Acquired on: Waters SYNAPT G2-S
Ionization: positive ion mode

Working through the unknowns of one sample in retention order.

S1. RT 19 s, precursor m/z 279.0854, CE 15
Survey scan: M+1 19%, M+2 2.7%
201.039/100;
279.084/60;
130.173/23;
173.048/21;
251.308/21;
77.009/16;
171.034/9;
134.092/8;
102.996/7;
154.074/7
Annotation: Neutral losses: C6H6 to 201.039. No formula scored well. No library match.

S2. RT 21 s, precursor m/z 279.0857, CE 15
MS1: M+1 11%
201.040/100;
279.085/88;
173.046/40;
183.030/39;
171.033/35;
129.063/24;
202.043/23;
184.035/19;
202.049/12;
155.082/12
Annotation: Reads as iron adduct ion (FeC14H23S+).

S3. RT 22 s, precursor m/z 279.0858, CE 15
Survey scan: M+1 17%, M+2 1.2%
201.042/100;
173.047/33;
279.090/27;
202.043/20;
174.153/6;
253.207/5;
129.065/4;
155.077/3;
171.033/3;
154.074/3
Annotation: Reads as iron adduct ion (FeC14H23S+).

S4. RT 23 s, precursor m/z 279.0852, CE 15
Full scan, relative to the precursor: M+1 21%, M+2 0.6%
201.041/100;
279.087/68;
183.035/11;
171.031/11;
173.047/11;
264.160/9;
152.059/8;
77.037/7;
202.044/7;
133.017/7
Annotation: Reads as iron adduct ion (FeC14H23S+).

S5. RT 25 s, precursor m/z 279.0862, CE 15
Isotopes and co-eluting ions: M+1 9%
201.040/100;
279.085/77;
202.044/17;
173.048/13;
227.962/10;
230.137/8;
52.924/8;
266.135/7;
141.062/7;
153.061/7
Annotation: Reads as iron adduct ion (FeC14H23S+).

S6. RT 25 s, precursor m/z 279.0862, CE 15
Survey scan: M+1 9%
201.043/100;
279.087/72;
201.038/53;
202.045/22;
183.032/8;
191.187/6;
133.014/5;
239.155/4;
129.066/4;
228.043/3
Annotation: Neutral losses: C6H6 to 201.038. Ranked ion formulas (unconfirmed): C15H11N4O2+ (score 0.40, explains 78%). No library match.

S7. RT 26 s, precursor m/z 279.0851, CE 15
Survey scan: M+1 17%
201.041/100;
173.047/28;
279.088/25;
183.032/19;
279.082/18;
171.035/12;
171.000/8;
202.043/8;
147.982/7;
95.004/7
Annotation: Reads as iron adduct ion (FeC14H23S+).

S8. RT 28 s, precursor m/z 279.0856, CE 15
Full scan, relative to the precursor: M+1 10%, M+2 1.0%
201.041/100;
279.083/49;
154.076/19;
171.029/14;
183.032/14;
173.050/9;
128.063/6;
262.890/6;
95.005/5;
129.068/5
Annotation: Ranked ion formulas (unconfirmed): C6H21N2O6P2+ (score 0.08, explains 85%). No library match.

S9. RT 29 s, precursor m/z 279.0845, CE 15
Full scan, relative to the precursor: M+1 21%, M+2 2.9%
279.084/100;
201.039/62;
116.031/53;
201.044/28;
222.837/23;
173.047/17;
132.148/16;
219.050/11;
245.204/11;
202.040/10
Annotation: Neutral losses: C6H6 to 201.039. No formula scored well. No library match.

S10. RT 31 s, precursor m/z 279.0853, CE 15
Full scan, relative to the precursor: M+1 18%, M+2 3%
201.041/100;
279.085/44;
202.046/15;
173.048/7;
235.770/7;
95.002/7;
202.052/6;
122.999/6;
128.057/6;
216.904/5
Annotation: Reads as iron adduct ion (FeC14H23S+).

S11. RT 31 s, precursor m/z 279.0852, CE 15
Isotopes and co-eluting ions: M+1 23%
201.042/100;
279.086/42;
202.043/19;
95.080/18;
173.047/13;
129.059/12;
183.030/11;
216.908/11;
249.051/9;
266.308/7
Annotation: Reads as iron adduct ion (FeC14H23S+).

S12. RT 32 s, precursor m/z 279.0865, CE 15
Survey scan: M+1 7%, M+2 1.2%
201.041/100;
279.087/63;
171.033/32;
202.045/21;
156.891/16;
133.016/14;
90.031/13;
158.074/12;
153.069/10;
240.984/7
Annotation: Reads as iron adduct ion (FeC14H23S+).

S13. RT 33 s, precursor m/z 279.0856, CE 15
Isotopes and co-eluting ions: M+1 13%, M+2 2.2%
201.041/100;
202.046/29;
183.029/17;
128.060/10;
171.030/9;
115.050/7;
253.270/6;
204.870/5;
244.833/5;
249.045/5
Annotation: Reads as iron adduct ion (FeC14H23S+).

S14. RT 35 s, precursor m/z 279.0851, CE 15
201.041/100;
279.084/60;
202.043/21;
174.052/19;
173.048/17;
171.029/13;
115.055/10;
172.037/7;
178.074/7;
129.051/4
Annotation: Reads as iron adduct ion (FeC14H23S+).

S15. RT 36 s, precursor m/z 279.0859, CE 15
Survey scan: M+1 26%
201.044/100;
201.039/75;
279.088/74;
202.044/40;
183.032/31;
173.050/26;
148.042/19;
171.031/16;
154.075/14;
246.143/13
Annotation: Neutral losses: C6H6 to 201.039. No formula scored well. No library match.

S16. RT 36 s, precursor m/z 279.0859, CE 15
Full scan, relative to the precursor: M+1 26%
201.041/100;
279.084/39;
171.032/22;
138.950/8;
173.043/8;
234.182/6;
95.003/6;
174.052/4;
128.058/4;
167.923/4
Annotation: No formula scored well. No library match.

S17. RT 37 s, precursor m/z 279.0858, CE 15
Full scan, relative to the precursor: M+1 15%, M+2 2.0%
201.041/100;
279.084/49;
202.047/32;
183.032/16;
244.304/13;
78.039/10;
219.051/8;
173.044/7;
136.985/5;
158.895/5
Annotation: Reads as iron adduct ion (FeC14H23S+).

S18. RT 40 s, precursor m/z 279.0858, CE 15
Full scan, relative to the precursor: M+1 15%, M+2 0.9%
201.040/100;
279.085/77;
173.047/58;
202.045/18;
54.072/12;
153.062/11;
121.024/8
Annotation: Reads as iron adduct ion (FeC14H23S+).

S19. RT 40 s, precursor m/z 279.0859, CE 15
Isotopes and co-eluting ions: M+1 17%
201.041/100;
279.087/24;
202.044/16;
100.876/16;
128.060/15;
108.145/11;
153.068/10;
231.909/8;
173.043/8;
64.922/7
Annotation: Neutral losses: C6H6 to 201.041. Ranked ion formulas (unconfirmed): C14H15O6+ (score 0.75, explains 47%). If right, neutral C14H14O6, [M+H]+. Assuming C14H15O6+: fragments: 201.041 C8H9O6+, 173.043 C7H9O5+, 153.068 C12H9+. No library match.

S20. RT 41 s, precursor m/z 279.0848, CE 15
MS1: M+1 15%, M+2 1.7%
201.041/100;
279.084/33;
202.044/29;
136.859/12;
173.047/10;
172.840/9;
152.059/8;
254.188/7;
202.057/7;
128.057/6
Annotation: Reads as iron adduct ion (FeC14H23S+).

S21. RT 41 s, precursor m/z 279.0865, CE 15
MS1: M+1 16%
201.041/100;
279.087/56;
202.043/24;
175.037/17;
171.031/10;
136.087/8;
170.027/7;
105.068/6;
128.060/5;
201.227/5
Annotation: Reads as iron adduct ion (FeC14H23S+).

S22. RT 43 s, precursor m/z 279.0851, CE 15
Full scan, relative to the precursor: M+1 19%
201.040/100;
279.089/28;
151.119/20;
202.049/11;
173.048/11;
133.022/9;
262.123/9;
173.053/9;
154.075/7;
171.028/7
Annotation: Reads as iron adduct ion (FeC14H23S+).

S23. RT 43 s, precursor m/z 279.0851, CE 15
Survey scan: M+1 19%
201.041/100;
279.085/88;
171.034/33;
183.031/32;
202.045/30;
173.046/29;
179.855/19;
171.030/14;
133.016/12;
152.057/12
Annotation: Reads as iron adduct ion (FeC14H23S+).

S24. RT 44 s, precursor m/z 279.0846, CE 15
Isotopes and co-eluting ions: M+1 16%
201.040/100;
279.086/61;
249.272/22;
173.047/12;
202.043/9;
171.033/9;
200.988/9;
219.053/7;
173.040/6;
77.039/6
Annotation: Reads as iron adduct ion (FeC14H23S+).

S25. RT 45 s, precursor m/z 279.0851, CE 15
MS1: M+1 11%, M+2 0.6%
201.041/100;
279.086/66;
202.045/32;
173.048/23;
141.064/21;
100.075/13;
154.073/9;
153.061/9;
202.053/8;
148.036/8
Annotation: Reads as iron adduct ion (FeC14H23S+).

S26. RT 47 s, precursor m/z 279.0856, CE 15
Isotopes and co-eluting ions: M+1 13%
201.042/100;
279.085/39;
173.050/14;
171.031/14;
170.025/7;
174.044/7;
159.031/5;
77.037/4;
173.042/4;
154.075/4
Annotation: Ranked ion formulas (unconfirmed): C6H21N2O6P2+ (score 0.13, explains 95%). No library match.

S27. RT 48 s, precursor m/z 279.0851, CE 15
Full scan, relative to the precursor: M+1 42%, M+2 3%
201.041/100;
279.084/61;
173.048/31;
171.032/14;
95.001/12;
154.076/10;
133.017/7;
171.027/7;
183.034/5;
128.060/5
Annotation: Reads as iron adduct ion (FeC14H23S+).

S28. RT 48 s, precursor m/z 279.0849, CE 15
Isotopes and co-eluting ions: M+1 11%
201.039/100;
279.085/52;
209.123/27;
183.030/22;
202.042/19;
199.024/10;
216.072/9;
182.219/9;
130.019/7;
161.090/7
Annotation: Reads as iron adduct ion (FeC14H23S+).

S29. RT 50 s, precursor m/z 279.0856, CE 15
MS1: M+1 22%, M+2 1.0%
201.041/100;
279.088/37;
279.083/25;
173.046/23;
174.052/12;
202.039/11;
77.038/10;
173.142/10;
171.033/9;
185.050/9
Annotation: Reads as iron adduct ion (FeC14H23S+).

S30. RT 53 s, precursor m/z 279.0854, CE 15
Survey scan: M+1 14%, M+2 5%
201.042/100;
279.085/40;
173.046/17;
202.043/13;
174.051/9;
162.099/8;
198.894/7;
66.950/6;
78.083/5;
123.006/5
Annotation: Reads as iron adduct ion (FeC14H23S+).
